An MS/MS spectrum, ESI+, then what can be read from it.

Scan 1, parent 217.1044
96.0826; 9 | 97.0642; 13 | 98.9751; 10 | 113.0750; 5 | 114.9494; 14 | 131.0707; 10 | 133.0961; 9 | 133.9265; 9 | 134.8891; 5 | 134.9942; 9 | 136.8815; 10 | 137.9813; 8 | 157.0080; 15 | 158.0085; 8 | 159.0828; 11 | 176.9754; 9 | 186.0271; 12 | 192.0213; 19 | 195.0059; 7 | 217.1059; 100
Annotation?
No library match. No formula scored well. Retention 354 s.

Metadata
Organism or sample type: Mus musculus
Acquired on: Bruker impact HD (Q-TOF)
Study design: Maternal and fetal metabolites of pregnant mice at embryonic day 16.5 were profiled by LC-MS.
Time: embryonic day 16.5
Dataset: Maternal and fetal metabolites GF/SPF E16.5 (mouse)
Keywords: Fetomaternal, Germ-Free, Pregnancy, Microbiome
